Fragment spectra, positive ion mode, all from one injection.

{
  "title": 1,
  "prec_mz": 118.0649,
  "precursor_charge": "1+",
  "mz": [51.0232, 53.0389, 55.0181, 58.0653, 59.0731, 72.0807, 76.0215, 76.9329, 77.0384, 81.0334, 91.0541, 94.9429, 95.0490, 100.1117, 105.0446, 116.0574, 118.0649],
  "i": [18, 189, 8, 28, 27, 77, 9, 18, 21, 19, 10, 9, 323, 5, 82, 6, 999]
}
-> Composition C8H8N+; not identified further. Observed at 598 s.

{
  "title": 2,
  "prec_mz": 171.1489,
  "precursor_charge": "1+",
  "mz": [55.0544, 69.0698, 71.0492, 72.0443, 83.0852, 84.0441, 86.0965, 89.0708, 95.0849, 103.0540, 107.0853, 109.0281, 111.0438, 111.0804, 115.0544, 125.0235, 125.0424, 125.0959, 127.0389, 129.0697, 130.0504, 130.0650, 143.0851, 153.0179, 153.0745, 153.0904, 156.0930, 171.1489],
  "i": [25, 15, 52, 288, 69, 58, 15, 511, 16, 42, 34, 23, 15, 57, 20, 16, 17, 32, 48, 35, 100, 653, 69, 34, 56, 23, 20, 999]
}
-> Likely formula C9H18N2O ([M+H]+, ion C9H19N2O+). This scan alone may not settle the call. Estimated probability 0.87. Observed at 599 s.
Peak assignments: 71.0492 = C4H7O+; 72.0443 = C3H6NO+; 83.0852 = C6H11+; 84.0441 = C4H6NO+; 89.0708 = C3H9N2O+; 107.0853 = C8H11+; 111.0804 = C7H11O+; 125.0959 = C8H13O+; 171.1489 = C9H19N2O+ (precursor)
Candidates for C9H18N2O [M+H]+, with the chance of each: 3-Cyclohexyl-1,1-dimethylurea, CN(C)C(=O)NC1CCCCC1 (0.13); not listed (0.87)

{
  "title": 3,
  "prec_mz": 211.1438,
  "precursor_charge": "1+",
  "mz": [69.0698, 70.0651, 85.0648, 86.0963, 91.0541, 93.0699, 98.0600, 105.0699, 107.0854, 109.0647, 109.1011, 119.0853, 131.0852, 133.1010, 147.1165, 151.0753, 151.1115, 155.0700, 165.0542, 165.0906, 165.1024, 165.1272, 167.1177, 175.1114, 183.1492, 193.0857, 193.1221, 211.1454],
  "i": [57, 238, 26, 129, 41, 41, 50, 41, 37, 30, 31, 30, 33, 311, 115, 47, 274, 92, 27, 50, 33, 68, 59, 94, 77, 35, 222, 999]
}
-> Mass differences fit CO to 183.1492, C2H6O to 165.1024. Small ions: 167.1177 C9H15N2O+, 165.1272 C11H17O+, 165.1024 C9H13N2O+, 151.1115 C10H15O+, 151.0753 C9H11O2+, 147.1165 C11H15+, 133.1010 C10H13+, 131.0852 C10H11+, 119.0853 C9H11+, 109.1011 C8H13+, 109.0647 C7H9O+, 107.0854 C8H11+, 105.0699 C8H9+, 98.0600 C5H8NO+, 93.0699 C7H9+, 91.0541 C7H7+, 86.0963 C5H12N+, 85.0648 C5H9O+, 70.0651 C4H8N+, 69.0698 C5H9+. Often a marker: 86.0963 (leucine or isoleucine immonium), 70.0651 (proline immonium); isomers are possible. Tentative formulas, best first: C11H19N2O2+ (79% of fragment height). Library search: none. Observed at 601 s.

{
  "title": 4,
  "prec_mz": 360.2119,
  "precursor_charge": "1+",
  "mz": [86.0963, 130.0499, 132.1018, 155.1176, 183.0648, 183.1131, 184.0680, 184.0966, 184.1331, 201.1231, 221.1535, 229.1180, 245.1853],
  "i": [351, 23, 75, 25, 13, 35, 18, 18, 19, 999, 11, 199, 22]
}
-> [M+H]+ of C16H29N3O6; a weak lead is Asp-Ile-Ile, CCC(C)C(NC(=O)C(NC(=O)C(N)CC(=O)O)C(C)CC)C(=O)O or something close to it. Estimated probability 0.51. Observed at 601 s.
Peak assignments: 86.0963 = C5H12N+; 132.1018 = C6H14NO2+; 201.1231 = C9H17N2O3+; 229.1180 = C10H17N2O4+

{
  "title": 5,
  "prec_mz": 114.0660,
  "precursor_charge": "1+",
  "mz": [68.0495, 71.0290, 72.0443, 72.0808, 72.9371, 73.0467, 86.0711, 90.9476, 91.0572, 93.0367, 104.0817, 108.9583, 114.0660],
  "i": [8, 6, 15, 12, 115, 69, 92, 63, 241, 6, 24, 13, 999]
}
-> Best ion formula, uncertain: C4H8N3O+. The call may need more than this one scan. Observed at 603 s.

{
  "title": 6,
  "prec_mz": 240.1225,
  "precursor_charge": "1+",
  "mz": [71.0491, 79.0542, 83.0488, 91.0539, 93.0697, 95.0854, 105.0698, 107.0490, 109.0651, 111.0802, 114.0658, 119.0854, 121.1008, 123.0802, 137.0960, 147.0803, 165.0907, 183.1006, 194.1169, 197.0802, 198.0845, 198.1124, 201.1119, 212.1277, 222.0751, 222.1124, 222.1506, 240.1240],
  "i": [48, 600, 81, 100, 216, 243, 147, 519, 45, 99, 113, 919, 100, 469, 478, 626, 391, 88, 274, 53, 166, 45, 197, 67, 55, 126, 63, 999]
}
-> Tentatively the lipid FA 10:3;O amide of glycine (C12H17NO4, [M+H]+). Estimated probability 0.52. Observed at 604 s.
Peak assignments: 71.0491 = C4H7O+; 79.0542 = C6H7+; 83.0488 = C5H7O+; 91.0539 = C7H7+; 93.0697 = C7H9+; 95.0854 = C7H11+; 105.0698 = C8H9+; 107.0490 = C7H7O+; 109.0651 = C7H9O+; 111.0802 = C7H11O+; 119.0854 = C9H11+; 121.1008 = C9H13+; 123.0802 = C8H11O+; 137.0960 = C9H13O+; 147.0803 = C10H11O+; 165.0907 = C10H13O2+; 183.1006 = C10H15O3+; 194.1169 = C11H16NO2+; 197.0802 = C10H13O4+; 198.1124 = C10H16NO3+; 201.1119 = C10H17O4+; 212.1277 = C11H18NO3+; 222.1124 = C12H16NO3+; 240.1240 = C12H18NO4+ (precursor)

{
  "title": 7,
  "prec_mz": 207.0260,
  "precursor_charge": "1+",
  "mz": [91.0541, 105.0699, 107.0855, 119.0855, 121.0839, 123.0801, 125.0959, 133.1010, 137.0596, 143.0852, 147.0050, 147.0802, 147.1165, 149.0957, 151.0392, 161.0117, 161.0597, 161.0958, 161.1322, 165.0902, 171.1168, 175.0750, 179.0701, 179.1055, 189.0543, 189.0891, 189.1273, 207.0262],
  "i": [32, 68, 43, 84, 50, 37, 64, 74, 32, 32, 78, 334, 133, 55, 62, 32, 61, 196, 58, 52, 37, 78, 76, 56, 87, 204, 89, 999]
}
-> Mass differences fit C2H4O2 to 147.0050. Formula: undetermined. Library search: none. Observed at 605 s.

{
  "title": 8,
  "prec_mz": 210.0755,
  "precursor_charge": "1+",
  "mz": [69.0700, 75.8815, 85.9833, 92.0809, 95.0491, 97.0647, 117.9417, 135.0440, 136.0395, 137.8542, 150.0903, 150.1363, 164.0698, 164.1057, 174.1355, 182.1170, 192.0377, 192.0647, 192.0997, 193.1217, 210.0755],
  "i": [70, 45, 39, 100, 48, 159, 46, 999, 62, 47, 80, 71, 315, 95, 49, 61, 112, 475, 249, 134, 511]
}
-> Likely formula C10H11NO4 ([M+H]+, ion C10H12NO4+). This scan alone may not settle the call. Estimated probability 0.91. Observed at 605 s.
Peak assignments: 69.0700 = C5H9+; 95.0491 = C6H7O+; 97.0647 = C6H9O+; 135.0440 = C8H7O2+; 136.0395 = C7H6NO2+; 164.0698 = C9H10NO2+; 192.0647 = C10H10NO3+; 210.0755 = C10H12NO4+ (precursor)
Candidates for C10H11NO4 [M+H]+, with the chance of each: (4-Hydroxyanilino)-oxobutanoic acid, O=C(O)CCC(=O)Nc1ccc(O)cc1 (0.14); 4-(2-amino-5-hydroxyphenyl)-4-oxobutanoic acid, Nc1ccc(O)cc1C(=O)CCC(=O)O (0.05); 4-(2-hydroxyanilino)-4-oxobutanoic acid, O=C(O)CCC(=O)Nc1ccccc1O (0.03); 4-(5-amino-2-hydroxyphenyl)-4-oxobutanoic acid, Nc1ccc(O)c(C(=O)CCC(=O)O)c1 (0.03); not listed (0.75)

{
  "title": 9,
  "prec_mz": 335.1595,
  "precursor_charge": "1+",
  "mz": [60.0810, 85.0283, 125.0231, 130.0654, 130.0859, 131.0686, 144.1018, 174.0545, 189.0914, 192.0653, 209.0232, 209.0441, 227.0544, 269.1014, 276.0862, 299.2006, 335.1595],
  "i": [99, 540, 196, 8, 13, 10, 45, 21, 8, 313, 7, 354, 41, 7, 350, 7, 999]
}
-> Likely formula C17H22N2O5 ([M+H]+, ion C17H23N2O5+). Estimated probability 0.75. Observed at 606 s.
Peak assignments: 60.0810 = C3H10N+; 85.0283 = C4H5O2+; 125.0231 = C6H5O3+; 144.1018 = C7H14NO2+; 192.0653 = C10H10NO3+; 209.0441 = C10H9O5+; 276.0862 = C14H14NO5+; 335.1595 = C17H23N2O5+ (precursor)

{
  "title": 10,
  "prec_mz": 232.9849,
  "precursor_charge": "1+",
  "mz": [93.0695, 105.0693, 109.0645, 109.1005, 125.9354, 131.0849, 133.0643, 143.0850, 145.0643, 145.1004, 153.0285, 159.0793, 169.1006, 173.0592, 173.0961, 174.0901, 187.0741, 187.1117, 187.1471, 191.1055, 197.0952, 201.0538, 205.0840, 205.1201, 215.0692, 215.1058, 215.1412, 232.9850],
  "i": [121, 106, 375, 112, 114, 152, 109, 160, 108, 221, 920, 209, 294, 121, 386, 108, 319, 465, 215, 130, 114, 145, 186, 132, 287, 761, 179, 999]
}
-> Mass differences fit SO3 to 153.0285. Formula: undetermined. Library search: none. Observed at 606 s.

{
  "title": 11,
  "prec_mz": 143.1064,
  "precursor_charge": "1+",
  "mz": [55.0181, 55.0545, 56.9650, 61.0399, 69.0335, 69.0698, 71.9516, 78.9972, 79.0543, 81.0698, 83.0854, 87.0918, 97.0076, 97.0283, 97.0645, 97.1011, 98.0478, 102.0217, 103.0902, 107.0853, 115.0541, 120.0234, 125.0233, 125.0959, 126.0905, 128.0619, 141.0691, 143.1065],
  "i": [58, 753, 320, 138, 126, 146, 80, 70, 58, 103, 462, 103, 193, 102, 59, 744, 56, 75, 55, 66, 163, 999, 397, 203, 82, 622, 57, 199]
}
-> Composition C8H15O2+; not identified further. This scan alone may not settle the call. Observed at 607 s.

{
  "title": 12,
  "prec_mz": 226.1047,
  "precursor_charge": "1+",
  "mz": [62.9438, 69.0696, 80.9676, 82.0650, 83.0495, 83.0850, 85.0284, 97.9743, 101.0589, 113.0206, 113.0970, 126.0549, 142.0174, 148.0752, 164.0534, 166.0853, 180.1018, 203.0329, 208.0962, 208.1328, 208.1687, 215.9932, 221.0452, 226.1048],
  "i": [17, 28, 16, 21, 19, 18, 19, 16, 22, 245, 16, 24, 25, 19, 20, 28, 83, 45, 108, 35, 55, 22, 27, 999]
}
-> Composition C9H17NNaO4+; not identified further. This scan alone may not settle the call. Observed at 608 s.

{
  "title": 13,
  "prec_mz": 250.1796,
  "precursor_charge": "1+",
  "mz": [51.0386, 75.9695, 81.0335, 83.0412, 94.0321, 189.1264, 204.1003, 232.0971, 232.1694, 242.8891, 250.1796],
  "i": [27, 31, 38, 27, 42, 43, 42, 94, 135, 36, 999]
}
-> [M+H]+ of C15H23NO2, probably N-Desmethyltramadol, CNCC1CCCCC1(O)c1cccc(OC)c1. Observed at 609 s.

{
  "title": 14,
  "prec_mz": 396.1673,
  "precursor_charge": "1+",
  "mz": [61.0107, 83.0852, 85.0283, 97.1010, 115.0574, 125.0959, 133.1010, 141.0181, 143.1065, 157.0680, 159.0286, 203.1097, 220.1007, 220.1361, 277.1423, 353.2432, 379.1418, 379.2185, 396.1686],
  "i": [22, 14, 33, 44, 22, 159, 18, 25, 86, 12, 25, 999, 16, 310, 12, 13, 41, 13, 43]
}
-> Best ion formula, uncertain: C16H30NO8S+. Estimated probability 0.78. Observed at 609 s.
Peak assignments: 97.1010 = C7H13+; 125.0959 = C8H13O+; 143.1065 = C8H15O2+; 203.1097 = C10H19O2S+; 220.1361 = C10H22NO2S+; 379.1418 = C16H27O8S+; 396.1686 = C16H30NO8S+ (precursor)

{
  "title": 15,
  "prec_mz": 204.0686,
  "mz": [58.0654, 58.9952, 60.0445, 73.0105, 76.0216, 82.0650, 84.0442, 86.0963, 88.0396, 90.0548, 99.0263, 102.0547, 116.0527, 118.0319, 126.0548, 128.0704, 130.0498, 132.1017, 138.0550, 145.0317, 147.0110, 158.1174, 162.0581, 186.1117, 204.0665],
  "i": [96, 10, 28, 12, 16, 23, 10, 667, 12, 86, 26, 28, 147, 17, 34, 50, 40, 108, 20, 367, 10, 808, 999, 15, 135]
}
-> Likely formula C8H13NO3S ([M+H]+, ion C8H14NO3S+). Estimated probability 0.80. Observed at 610 s.
Peak assignments: 58.0654 = C3H8N+; 86.0963 = C5H12N+; 90.0548 = C3H8NO2+; 116.0527 = C5H10NS+; 128.0704 = C6H10NO2+; 130.0498 = C5H8NO3+; 132.1017 = C6H14NO2+; 145.0317 = C6H9O2S+; 162.0581 = C6H12NO2S+; 204.0665 = C8H14NO3S+ (precursor)

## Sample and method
Organism or sample type: Homo sapiens
Material: urine
Method: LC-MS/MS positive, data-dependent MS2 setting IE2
Treatment: smokers
Title: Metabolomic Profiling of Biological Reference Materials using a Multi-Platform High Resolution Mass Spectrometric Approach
Tags: Metabolomics, Biofluid
